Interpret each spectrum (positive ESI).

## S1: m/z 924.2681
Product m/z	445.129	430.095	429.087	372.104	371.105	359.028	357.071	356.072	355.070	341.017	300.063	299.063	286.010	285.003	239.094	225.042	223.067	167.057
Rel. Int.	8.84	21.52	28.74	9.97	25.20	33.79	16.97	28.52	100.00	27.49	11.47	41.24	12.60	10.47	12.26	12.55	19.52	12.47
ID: Reads as siloxane background ion. Confidence 0.95. Observed at 599 s.

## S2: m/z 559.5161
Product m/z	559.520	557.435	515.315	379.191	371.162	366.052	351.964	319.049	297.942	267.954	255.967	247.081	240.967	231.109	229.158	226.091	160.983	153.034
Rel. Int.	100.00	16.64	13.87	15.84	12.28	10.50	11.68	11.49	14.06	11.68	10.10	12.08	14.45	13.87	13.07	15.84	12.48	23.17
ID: Best ion formula, uncertain: C34H68N2NaO2+. Another ion of the same compound would help confirm this. Much of the strong signal is not assigned to this ion. Observed at 618 s.

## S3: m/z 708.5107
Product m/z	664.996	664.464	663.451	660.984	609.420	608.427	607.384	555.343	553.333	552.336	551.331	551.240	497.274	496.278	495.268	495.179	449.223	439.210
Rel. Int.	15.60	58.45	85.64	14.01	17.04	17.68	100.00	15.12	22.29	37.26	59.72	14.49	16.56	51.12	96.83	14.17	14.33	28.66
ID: Neutral losses: C2H7N to 663.451. Formula: undetermined. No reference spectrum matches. Observed at 621 s.

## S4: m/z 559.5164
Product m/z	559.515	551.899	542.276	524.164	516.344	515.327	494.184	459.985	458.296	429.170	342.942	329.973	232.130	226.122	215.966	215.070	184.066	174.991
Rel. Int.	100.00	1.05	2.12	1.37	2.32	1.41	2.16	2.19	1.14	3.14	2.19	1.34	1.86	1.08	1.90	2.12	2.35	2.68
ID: Best ion formula, uncertain: C34H68N2NaO2+. Another ion of the same compound would help confirm this. Observed at 624 s.

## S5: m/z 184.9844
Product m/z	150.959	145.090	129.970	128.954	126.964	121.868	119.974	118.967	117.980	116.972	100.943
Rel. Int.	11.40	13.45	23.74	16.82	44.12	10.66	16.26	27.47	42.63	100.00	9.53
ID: Reads as inorganic or metal-containing ion. Confidence 0.80. Observed at 642 s.

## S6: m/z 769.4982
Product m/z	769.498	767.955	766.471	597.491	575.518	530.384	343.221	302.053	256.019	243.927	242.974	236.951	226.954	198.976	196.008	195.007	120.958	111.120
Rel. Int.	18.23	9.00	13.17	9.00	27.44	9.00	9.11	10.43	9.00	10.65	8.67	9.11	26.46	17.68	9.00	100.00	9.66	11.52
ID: Ion C40H75NaO10P+, likely [M+Na]+ of C40H75O10P; structure open. Class: Glycerophospholipids. Confidence 0.75. Observed at 649 s.

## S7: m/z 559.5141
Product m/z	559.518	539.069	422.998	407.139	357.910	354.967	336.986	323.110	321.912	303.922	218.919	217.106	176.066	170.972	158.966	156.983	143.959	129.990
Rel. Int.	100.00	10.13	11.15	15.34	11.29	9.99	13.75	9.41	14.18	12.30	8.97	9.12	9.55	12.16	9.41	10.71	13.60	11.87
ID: Best ion formula, uncertain: C34H68N2NaO2+. Another ion of the same compound would help confirm this. Observed at 655 s.

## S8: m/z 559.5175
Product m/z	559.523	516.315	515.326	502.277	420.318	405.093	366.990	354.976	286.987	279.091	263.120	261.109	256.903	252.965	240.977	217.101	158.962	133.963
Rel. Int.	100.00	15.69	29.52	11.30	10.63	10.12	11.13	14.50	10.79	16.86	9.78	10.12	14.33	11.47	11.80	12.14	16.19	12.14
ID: Best ion formula, uncertain: C34H68N2NaO2+. Another ion of the same compound would help confirm this. Much of the strong signal is not assigned to this ion. Observed at 657 s.

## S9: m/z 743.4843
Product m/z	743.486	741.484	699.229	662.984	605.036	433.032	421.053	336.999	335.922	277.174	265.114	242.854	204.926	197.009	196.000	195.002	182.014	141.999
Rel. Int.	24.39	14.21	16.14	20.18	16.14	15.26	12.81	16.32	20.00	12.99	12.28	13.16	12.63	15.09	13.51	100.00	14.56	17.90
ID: Main product ions: 197.009 C8H5O6+, 195.002 C3H9NaO6P+. Best ion formula, uncertain: C38H73NaO10P+. Observed at 680 s.

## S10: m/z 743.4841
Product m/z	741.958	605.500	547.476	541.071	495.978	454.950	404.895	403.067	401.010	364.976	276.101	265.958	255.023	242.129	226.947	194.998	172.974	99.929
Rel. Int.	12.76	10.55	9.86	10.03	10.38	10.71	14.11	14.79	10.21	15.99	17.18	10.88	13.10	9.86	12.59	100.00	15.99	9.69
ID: Best ion formula, uncertain: C38H73NaO10P+. Observed at 682 s.

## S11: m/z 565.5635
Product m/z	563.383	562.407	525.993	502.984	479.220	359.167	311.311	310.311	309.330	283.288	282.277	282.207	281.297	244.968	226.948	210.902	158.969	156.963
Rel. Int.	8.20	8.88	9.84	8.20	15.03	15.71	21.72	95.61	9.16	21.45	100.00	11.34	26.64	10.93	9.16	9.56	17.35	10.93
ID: [M+H]+ of C36H72N2O2; a weak lead is N-[2-(hexadecanoylamino)ethyl]octadecanamide, CCCCCCCCCCCCCCCCCC(=O)NCCNC(=O)CCCCCCCCCCCCCCC or something close to it. This scan alone may not settle the call. Confidence 0.69. Observed at 688 s.
Ranked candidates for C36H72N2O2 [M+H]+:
- 69% N-[2-(hexadecanoylamino)ethyl]octadecanamide, CCCCCCCCCCCCCCCCCC(=O)NCCNC(=O)CCCCCCCCCCCCCCC
- 31% none of these

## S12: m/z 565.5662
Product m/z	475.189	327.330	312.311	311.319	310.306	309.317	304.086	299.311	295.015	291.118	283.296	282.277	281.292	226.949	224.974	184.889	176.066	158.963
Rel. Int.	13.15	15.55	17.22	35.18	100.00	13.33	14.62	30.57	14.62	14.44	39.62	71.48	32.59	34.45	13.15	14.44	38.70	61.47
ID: Best ion formula, uncertain: C36H73N2O2+. Much of the strong signal is not assigned to this ion. Observed at 689 s.

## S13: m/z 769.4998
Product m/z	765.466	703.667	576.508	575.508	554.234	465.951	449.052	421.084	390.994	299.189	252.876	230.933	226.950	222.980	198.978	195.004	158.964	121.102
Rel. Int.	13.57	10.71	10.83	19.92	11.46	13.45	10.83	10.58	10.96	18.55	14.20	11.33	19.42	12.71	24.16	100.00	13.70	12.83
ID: Peaks explained: 198.978 C5H5NaO5P+, 195.004 C3H9NaO6P+. Best ion formula, uncertain: C40H75NaO10P+. Confidence 0.58. Observed at 713 s.

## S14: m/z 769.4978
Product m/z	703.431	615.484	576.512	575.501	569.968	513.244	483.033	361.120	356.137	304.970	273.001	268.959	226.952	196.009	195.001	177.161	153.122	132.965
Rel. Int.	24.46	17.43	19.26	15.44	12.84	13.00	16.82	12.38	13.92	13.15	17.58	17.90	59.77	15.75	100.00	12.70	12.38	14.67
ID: Best ion formula, uncertain: C40H75NaO10P+. Observed at 714 s.

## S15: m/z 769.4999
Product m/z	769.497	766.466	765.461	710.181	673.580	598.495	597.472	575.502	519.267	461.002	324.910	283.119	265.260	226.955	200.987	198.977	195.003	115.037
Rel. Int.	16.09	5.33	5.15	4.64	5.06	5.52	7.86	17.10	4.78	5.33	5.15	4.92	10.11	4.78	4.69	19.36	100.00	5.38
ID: Peaks explained: 283.119 C14H19O6+, 198.977 C5H5NaO5P+, 195.003 C3H9NaO6P+, 115.037 C3H8NaO3+. Best ion formula, uncertain: C40H75NaO10P+. Observed at 727 s.

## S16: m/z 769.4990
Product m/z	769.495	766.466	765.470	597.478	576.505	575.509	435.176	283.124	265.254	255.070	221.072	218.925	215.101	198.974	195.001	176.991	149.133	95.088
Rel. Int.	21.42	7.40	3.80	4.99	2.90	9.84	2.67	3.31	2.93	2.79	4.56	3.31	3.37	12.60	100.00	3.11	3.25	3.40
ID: Ion C40H75NaO10P+, likely [M+Na]+ of C40H75O10P; structure open. Class: Glycerophospholipids. Confidence 0.92. Observed at 728 s.

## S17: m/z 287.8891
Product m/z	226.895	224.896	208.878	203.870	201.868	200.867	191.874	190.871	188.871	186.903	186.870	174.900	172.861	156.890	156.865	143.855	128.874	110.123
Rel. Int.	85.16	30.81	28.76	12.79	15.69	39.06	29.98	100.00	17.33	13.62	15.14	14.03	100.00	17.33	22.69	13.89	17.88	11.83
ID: Best ion formula, uncertain: C4H5Cl2KNO5S+. This scan alone may not settle the call. Much of the strong signal is not assigned to this ion. Observed at 752 s.

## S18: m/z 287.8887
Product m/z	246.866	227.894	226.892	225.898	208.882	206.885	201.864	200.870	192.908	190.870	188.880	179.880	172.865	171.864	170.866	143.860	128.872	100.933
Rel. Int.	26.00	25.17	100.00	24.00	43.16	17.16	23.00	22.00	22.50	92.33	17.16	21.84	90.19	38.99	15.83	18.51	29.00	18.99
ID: Best ion formula, uncertain: C4H5Cl2KNO5S+. This scan alone may not settle the call. Much of the strong signal is not assigned to this ion. Observed at 754 s.

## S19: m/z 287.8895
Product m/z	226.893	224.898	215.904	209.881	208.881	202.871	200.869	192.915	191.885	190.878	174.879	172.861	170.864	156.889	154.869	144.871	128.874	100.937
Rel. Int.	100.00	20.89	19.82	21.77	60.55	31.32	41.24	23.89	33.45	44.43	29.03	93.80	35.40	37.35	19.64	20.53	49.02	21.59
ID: Main product ions: 226.893 C3H2Cl2KO5+, 208.881 C3Cl2KO4+, 191.885 C3HCl2KNS+. Best ion formula, uncertain: C4H5Cl2KNO5S+. Much of the strong signal is not assigned to this ion. Observed at 757 s.

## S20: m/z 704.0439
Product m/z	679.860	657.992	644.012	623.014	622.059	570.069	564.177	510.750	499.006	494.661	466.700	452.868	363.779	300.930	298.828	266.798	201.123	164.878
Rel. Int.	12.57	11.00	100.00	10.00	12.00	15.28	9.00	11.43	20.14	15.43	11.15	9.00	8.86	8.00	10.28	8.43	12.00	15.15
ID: Formula candidates: C19H22ClF3N3O20+ (score 0.99, explains 51%). If right, neutral C19H21ClF3N3O20, [M+H]+. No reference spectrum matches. Observed at 767 s.

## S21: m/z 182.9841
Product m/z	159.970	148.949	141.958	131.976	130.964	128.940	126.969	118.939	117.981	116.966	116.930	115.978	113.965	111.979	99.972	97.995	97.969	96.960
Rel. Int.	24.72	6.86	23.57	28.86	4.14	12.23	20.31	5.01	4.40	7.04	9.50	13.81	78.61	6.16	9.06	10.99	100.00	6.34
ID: Reads as inorganic or metal-containing ion. Confidence 0.80. Observed at 769 s.

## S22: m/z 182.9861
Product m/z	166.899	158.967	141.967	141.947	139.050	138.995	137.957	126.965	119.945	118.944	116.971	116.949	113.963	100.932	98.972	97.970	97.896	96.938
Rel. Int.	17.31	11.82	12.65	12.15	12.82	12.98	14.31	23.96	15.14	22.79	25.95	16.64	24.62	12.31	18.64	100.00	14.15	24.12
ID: Reads as inorganic or metal-containing ion. This scan alone may not settle the call. Confidence 0.78. Observed at 770 s.

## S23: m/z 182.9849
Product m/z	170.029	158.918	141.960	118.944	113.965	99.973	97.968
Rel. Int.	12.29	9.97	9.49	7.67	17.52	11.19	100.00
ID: Reads as inorganic or metal-containing ion. Confidence 0.80. Observed at 801 s.

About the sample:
Species: Vibrio mediterranei and Vibrio coralliilyticus
MS platform: maXis
This injection: material: bacterial culture; method: C18 reversed phase, ESI positive, maXis Q-TOF; setting: 20 °C; treatment: coculture
Dataset: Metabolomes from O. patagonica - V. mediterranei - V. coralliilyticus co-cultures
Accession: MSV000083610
